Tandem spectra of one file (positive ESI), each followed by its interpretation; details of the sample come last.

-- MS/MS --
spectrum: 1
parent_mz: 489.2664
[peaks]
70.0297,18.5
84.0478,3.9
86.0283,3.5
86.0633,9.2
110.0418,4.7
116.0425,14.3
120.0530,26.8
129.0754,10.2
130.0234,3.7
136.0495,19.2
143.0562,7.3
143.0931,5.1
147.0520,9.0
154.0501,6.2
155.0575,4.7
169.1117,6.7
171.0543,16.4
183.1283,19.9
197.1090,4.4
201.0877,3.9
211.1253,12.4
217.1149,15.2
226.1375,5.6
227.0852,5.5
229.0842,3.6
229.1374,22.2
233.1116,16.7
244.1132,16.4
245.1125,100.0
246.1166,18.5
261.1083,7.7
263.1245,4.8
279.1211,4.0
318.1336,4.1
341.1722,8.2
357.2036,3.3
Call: Small ions: 154.0501 C7H8NO3+, 143.0931 C5H11N4O+. Formula: undetermined. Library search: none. Retention time: 2.8 min.

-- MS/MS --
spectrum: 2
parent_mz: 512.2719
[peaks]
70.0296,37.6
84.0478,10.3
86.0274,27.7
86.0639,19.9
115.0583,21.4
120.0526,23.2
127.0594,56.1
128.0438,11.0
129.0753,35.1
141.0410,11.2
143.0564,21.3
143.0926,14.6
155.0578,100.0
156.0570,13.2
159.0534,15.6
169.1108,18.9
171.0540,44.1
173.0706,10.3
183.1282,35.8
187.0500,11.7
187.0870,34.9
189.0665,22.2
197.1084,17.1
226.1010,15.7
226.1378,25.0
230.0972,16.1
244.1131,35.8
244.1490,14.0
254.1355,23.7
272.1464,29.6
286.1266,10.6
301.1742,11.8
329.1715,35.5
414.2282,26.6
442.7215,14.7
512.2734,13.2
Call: Small ions: 143.0926 C5H11N4O+. Formula: undetermined. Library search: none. Retention time: 2.5 min.

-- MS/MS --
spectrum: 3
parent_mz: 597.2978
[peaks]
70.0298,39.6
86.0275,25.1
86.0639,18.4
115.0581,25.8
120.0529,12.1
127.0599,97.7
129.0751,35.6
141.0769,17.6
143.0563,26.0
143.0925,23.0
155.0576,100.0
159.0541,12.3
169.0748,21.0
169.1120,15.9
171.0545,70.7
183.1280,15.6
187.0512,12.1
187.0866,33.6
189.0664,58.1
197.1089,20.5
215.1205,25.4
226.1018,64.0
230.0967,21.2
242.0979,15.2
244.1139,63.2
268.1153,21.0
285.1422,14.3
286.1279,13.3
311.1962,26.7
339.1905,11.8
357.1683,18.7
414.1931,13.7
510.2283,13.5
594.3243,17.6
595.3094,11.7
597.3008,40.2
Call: Small ions: 143.0925 C5H11N4O+, 141.0769 C5H9N4O+. Formula: undetermined. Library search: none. Retention time: 2.4 min.

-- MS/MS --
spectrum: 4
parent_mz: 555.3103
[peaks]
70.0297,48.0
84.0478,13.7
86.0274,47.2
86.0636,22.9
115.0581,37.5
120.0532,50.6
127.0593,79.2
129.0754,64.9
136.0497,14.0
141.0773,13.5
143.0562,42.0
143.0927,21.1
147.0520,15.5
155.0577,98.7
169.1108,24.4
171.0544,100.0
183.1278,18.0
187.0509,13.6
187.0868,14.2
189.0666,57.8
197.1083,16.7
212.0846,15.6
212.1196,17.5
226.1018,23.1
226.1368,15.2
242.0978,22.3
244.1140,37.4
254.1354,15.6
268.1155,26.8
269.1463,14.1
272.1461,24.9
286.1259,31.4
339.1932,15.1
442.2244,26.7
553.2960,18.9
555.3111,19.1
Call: Small ions: 143.0927 C5H11N4O+, 141.0773 C5H9N4O+. Formula: undetermined. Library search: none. Retention time: 2.5 min.

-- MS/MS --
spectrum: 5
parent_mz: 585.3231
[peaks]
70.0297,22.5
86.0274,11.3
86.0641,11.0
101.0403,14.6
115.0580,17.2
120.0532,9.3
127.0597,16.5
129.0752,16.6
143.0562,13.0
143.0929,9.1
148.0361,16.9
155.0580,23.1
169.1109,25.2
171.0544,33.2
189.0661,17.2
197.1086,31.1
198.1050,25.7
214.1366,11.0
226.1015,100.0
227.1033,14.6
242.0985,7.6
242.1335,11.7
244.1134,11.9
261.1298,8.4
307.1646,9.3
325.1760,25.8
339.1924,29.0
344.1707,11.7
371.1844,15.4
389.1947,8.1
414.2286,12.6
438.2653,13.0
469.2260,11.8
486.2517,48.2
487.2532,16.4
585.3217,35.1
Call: Small ions: 143.0929 C5H11N4O+. Formula: undetermined. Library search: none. Retention time: 2.6 min.

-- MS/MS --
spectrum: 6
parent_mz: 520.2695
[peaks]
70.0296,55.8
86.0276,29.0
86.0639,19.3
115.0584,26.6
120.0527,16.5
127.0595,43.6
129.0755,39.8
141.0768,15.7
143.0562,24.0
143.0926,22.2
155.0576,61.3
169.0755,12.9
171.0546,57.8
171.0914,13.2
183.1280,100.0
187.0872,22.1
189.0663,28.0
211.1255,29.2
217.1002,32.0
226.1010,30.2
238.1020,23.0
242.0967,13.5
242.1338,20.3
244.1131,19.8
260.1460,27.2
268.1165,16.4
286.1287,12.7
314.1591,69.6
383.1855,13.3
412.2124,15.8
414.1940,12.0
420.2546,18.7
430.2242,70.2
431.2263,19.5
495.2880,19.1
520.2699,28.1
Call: Small ions: 171.0914 C11H11N2+, 143.0926 C5H11N4O+, 141.0768 C5H9N4O+. Formula: undetermined. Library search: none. Retention time: 2.4 min.

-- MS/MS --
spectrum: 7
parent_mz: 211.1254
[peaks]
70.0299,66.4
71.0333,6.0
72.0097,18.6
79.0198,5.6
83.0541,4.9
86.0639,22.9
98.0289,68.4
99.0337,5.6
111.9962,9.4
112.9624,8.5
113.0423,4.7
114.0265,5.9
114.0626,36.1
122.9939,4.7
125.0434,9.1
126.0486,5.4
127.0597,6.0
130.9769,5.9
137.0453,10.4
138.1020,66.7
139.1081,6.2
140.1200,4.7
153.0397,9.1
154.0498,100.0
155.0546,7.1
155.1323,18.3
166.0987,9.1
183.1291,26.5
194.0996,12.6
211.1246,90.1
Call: Losses from the precursor: NH3 to 194.0996, CO to 183.1291. Formula: undetermined. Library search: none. Retention time: 4.0 min.

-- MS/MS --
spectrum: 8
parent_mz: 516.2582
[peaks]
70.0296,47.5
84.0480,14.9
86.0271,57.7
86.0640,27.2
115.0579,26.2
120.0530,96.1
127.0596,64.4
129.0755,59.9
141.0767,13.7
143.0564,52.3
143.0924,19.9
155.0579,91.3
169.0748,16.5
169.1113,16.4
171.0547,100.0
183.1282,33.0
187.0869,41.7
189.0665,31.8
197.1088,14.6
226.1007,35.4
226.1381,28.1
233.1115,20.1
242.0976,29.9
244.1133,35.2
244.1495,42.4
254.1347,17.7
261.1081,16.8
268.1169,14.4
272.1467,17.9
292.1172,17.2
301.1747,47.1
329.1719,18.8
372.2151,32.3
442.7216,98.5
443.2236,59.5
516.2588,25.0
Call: Small ions: 143.0924 C5H11N4O+, 141.0767 C5H9N4O+. Formula: undetermined. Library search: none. Retention time: 2.5 min.

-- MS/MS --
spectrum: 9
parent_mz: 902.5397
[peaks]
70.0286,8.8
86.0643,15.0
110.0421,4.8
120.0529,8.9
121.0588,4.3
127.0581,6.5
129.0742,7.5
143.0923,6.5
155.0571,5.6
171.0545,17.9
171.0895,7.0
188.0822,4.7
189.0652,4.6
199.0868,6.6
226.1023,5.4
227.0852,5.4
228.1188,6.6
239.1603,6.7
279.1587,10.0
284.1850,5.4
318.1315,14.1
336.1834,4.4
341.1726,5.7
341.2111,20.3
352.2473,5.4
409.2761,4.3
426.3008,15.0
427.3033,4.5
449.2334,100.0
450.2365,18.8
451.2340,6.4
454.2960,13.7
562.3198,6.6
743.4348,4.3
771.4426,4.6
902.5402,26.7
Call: Small ions: 143.0923 C5H11N4O+, 70.0286 C3H4NO+. Formula: undetermined. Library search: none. Retention time: 4.1 min.

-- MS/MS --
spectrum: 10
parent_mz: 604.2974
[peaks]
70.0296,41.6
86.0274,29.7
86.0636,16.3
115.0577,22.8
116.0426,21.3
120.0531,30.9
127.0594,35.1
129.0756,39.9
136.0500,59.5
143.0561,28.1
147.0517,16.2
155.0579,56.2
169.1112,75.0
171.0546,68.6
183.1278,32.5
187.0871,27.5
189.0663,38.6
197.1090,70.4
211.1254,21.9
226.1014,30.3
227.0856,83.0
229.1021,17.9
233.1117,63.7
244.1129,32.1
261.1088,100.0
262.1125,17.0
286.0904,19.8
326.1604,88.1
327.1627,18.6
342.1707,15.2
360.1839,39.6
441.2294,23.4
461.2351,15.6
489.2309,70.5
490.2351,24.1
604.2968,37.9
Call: Small ions: 136.0500 C6H6N3O+. Formula: undetermined. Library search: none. Retention time: 2.6 min.

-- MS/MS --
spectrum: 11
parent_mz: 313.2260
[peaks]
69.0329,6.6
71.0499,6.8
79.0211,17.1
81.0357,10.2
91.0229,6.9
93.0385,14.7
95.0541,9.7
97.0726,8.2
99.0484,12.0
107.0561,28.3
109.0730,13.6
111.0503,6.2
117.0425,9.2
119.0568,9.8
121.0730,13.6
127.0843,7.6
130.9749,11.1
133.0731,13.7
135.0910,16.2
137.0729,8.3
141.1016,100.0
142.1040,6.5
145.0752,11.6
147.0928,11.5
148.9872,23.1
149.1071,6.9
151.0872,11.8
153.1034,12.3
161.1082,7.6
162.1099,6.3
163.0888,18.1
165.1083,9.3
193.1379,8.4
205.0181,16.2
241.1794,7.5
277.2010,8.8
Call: Small ions: 149.1071 C9H13N2+. Formula: undetermined. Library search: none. Retention time: 4.1 min.

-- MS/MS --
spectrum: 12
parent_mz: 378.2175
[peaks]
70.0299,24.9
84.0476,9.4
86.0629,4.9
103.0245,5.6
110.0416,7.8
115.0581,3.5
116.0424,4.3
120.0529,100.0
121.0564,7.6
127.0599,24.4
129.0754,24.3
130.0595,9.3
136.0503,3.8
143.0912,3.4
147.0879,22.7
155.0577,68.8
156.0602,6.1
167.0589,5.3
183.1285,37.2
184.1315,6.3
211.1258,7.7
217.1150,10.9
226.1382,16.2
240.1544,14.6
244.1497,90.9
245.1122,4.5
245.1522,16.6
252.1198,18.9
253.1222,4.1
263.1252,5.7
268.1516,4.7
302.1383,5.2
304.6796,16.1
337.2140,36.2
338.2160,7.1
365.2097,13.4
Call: Formula: undetermined. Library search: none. Retention time: 2.7 min.

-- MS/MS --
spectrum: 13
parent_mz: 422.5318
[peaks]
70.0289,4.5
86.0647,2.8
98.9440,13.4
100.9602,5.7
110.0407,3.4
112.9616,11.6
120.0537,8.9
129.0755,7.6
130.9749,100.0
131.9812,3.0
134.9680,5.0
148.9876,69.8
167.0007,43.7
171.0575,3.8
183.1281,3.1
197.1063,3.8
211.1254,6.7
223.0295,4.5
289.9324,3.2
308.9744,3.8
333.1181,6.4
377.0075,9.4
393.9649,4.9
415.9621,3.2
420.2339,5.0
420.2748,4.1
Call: Reads as inorganic or metal-containing ion. Retention time: 4.0 min.

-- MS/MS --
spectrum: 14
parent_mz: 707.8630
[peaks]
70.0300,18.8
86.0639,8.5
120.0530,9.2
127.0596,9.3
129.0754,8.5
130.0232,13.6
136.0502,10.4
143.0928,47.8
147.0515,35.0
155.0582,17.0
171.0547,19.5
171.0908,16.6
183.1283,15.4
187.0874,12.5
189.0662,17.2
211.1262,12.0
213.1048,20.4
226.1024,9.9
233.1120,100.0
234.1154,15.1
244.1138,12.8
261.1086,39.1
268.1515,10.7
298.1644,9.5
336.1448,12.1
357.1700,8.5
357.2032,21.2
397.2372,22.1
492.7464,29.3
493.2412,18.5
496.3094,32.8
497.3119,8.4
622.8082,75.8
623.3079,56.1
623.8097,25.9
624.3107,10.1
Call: Small ions: 143.0928 C5H11N4O+, 136.0502 C6H6N3O+. Formula: undetermined. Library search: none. Retention time: 2.8 min.

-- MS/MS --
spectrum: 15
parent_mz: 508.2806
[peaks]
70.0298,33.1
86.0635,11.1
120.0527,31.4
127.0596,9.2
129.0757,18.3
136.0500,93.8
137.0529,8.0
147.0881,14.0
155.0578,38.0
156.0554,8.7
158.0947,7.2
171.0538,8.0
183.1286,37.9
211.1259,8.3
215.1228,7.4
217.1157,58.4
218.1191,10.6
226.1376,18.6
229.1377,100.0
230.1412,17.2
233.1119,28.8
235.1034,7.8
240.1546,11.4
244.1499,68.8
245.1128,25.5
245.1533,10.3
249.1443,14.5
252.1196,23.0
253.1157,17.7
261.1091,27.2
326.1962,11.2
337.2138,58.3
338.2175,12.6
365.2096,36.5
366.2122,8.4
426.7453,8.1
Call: Small ions: 156.0554 C9H6N3+, 136.0500 C6H6N3O+. Formula: undetermined. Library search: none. Retention time: 3.0 min.

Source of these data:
Sample origin: Micrococcus sp.
Acquired on: impact HD
Sample: setting: human skin isolate; material: culture extract of skin isolate; extract: SPE HLB, 100% MeOH elution; medium: TSB
Data set: Human Skin Microbiome Isolates
Tags: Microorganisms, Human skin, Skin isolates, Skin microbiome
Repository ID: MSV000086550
